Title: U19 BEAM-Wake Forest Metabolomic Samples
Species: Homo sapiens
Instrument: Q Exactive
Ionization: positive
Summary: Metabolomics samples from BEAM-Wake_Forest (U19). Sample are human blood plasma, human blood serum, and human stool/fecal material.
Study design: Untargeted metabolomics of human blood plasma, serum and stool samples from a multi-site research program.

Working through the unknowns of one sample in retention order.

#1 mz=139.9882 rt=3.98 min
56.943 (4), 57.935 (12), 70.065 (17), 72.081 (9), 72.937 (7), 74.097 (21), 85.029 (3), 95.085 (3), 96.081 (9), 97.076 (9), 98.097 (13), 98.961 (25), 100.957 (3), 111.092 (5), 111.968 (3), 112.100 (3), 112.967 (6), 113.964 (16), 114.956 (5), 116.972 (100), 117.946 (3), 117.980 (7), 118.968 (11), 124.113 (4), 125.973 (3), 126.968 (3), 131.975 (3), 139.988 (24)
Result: Likely inorganic or metal-containing ion. Confidence 0.80.

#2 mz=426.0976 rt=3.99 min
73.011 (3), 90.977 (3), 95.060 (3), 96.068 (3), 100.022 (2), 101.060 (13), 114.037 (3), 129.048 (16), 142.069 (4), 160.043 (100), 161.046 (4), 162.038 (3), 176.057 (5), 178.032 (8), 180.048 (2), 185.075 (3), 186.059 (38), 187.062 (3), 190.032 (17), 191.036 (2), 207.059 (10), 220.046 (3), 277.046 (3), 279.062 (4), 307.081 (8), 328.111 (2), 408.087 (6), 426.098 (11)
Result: Small ions: 101.060 C5H9O2+. Formula candidates: C17H20N3O8S+ 0.10.

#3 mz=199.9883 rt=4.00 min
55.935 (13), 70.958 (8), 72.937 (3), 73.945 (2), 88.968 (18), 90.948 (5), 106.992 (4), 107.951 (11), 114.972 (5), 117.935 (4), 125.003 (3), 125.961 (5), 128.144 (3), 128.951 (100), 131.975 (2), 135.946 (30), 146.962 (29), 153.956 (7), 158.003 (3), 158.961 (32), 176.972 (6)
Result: Likely inorganic or metal-containing ion. Confidence 0.80.

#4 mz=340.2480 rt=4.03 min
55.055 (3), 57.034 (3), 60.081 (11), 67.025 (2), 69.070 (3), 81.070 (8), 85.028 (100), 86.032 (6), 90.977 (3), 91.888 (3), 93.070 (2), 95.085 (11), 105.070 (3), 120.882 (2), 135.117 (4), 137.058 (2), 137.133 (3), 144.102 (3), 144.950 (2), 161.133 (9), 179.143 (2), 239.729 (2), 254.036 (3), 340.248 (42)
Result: Likely the lipid CAR 12:2 (C19H33NO4, [M+H]+). Confidence 0.79.
Peak assignments: 340.248 = C19H34NO4+ precursor; 161.133 = C12H17+ (C7H17NO4 lost); 135.117 = C10H15+; 95.085 = C7H11+; 85.028 = C4H5O2+; 81.070 = C6H9+; 60.081 = C3H10N+

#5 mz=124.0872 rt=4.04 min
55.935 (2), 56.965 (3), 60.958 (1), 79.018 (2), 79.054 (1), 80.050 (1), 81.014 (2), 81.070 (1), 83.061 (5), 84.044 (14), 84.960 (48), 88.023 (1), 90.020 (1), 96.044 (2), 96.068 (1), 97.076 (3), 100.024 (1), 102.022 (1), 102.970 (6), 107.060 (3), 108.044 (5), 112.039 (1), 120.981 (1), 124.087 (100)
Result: Ion formula probably C6H10N3+. May be an in-source fragment.

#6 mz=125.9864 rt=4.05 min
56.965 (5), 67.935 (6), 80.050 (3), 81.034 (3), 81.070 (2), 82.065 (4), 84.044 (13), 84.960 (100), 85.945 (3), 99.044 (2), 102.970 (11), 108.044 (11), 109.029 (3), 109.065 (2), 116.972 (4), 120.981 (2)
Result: Probably not a sample metabolite as such: calcium adduct ion, CaC3H4NO2+. Confidence 0.65.

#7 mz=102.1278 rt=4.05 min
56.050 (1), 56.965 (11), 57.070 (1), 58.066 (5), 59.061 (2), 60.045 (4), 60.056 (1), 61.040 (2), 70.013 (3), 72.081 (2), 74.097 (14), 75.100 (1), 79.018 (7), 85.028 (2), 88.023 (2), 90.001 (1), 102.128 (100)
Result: Ion C6H16N+, likely [M+H]+ of C6H15N; structure open.

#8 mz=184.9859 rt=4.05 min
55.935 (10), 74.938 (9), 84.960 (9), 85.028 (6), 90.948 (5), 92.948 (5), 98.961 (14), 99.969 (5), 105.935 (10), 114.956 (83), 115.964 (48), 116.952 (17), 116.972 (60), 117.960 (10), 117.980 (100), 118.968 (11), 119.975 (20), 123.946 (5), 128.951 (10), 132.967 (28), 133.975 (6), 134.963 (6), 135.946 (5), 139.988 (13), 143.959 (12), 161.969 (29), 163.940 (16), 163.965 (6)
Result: Likely inorganic or metal-containing ion. This scan alone may not settle the call. Confidence 0.78.

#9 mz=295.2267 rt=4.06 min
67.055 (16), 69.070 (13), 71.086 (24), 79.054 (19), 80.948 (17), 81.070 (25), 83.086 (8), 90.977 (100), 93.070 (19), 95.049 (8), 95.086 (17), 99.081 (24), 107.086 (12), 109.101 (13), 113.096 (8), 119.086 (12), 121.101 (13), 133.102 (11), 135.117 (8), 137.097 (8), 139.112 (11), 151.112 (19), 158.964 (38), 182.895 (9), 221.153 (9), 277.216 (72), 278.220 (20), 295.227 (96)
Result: Ion C18H31O3+, likely [M+H]+ of C18H30O3; structure open. Confidence 0.81.
Peak assignments: 295.227 = C18H31O3+ precursor; 277.216 = C18H29O2+ (H2O lost); 221.153 = C14H21O2+ (C4H10O lost); 151.112 = C10H15O+ (C8H16O2 lost); 139.112 = C9H15O+ (C9H16O2 lost); 137.097 = C9H13O+ (C9H18O2 lost); 135.117 = C10H15+ (C8H16O3 lost); 133.102 = C10H13+ (C8H18O3 lost); 121.101 = C9H13+ (C9H18O3 lost); 119.086 = C9H11+ (C9H20O3 lost); 113.096 = C7H13O+ (C11H18O2 lost); 109.101 = C8H13+ (C10H18O3 lost); 107.086 = C8H11+ (C10H20O3 lost); 99.081 = C6H11O+ (C12H20O2 lost); 95.086 = C7H11+; 95.049 = C6H7O+; 93.070 = C7H9+; 83.086 = C6H11+; 81.070 = C6H9+; 79.054 = C6H7+; 71.086 = C5H11+; 69.070 = C5H9+; 67.055 = C5H7+

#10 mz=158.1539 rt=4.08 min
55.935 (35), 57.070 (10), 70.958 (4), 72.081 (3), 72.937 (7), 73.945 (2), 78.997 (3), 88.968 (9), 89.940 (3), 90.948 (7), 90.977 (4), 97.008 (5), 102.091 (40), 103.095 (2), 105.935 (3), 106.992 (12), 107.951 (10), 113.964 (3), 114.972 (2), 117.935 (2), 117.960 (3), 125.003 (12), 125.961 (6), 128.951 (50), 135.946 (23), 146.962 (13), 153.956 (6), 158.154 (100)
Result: Ion C9H20NO+, likely [M+H]+ of C9H19NO; structure open. Much of the strong signal is not assigned to this ion.

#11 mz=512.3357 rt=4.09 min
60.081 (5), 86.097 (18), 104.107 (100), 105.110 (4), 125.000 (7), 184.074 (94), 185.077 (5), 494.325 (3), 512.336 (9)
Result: Tentatively the lipid LPC 16:0;O (C24H50NO8P, [M+H]+). Confidence 0.99.
Peak assignments: 512.336 = C24H51NO8P+ precursor; 184.074 = C5H15NO4P+; 125.000 = C2H6O4P+; 104.107 = C5H14NO+; 86.097 = C5H12N+; 60.081 = C3H10N+

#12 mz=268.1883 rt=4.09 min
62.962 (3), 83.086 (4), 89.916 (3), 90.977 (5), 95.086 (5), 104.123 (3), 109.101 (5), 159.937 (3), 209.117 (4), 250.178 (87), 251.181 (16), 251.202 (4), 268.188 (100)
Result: Precursor loses H2O to 250.178. Small ions: 83.086 C6H11+.

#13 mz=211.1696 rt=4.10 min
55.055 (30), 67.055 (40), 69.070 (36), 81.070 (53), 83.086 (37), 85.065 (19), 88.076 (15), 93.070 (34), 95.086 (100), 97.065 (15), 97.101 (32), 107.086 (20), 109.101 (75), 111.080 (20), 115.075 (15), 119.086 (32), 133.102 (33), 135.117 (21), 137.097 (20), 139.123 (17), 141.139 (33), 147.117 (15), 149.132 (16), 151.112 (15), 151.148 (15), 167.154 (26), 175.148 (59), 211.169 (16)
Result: Likely the lipid FA 13:1;O (C13H24O3, [M+H-H2O]+). Confidence 0.72.
Peak assignments: 211.169 = C13H23O2+ precursor; 175.148 = C13H19+ (2 H2O lost); 151.148 = C11H19+ (C2H4O2 lost); 151.112 = C10H15O+ (C3H8O lost); 149.132 = C11H17+ (C2H6O2 lost); 147.117 = C11H15+ (C2H8O2 lost); 137.097 = C9H13O+ (C4H10O lost); 135.117 = C10H15+ (C3H8O2 lost); 133.102 = C10H13+ (C3H10O2 lost); 115.075 = C6H11O2+ (C7H12 lost); 111.080 = C7H11O+ (C6H12O lost); 109.101 = C8H13+ (C5H10O2 lost); 107.086 = C8H11+ (C5H12O2 lost); 97.101 = C7H13+ (C6H10O2 lost); 97.065 = C6H9O+ (C7H14O lost); 95.086 = C7H11+ (C6H12O2 lost); 93.070 = C7H9+ (C6H14O2 lost); 85.065 = C5H9O+ (C8H14O lost); 83.086 = C6H11+ (C7H12O2 lost); 81.070 = C6H9+ (C7H14O2 lost); 69.070 = C5H9+ (C8H14O2 lost); 67.055 = C5H7+ (C8H16O2 lost); 55.055 = C4H7+ (C9H16O2 lost)

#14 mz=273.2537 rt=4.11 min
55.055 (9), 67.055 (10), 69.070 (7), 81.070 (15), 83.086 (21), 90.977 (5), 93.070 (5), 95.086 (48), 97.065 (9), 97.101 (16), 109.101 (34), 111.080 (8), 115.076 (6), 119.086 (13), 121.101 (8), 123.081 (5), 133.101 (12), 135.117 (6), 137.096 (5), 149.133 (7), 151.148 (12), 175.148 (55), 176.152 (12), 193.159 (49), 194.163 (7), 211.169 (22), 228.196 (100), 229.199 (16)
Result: Ion formula probably C15H33N2O2+. This spectrum alone may not be enough to confirm it. Confidence 0.80.
Peak assignments: 228.196 = C13H26NO2+ (C2H7N lost); 149.133 = C11H17+ (C4H16N2O2 lost); 137.096 = C9H13O+ (C6H20N2O lost); 135.117 = C10H15+ (C5H18N2O2 lost); 133.101 = C10H13+ (C5H20N2O2 lost); 123.081 = C8H11O+ (C7H22N2O lost); 121.101 = C9H13+ (C6H20N2O2 lost); 119.086 = C9H11+ (C6H22N2O2 lost); 115.076 = C6H11O2+ (C9H22N2 lost); 111.080 = C7H11O+ (C8H22N2O lost); 109.101 = C8H13+ (C7H20N2O2 lost); 97.101 = C7H13+ (C8H20N2O2 lost); 97.065 = C6H9O+ (C9H24N2O lost); 95.086 = C7H11+ (C8H22N2O2 lost); 93.070 = C7H9+ (C8H24N2O2 lost); 83.086 = C6H11+ (C9H22N2O2 lost); 81.070 = C6H9+ (C9H24N2O2 lost); 69.070 = C5H9+; 67.055 = C5H7+; 55.055 = C4H7+

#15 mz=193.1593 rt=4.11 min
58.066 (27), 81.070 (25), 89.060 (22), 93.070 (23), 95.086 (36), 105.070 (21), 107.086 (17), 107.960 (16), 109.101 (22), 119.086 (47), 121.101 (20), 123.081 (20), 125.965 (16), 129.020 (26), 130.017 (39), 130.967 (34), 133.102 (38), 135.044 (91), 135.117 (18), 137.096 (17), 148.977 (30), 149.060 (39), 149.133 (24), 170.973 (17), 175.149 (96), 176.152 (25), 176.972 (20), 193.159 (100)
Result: Composition C13H21O+; not identified further. May be an in-source fragment.

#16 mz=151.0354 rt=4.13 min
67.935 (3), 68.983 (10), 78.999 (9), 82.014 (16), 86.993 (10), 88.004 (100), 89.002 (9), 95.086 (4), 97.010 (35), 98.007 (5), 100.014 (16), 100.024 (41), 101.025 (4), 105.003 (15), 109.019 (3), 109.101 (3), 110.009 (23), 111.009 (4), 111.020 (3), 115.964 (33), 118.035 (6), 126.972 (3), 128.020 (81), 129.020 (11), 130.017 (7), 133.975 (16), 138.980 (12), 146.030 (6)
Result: Probably not a sample metabolite as such: magnesium adduct ion, MgC5H7N2O2+. This scan alone may not settle the call. Confidence 0.77.

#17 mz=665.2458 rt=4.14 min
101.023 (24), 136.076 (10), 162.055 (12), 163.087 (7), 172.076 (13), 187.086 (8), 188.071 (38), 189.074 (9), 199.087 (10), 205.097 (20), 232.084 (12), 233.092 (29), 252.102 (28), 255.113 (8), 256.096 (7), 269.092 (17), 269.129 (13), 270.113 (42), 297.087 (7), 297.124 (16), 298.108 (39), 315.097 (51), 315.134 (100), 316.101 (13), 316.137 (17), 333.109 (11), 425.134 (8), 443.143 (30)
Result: Small ions: 136.076 C8H10NO+, 101.023 C4H5O3+.

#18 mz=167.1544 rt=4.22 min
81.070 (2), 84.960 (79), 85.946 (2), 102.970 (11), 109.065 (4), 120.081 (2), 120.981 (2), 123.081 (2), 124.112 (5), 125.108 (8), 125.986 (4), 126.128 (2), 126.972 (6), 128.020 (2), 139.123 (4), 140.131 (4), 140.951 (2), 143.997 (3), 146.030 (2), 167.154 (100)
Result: Ion formula probably C10H19N2+. This spectrum alone may not be enough to confirm it.

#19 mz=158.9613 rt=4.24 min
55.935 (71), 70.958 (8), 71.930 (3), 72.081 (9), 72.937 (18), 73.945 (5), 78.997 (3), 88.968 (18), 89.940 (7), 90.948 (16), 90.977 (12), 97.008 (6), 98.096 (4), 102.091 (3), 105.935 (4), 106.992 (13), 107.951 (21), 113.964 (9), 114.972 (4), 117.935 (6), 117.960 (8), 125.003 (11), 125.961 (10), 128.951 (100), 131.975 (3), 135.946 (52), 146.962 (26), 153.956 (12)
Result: Likely inorganic or metal-containing ion. Confidence 0.80.
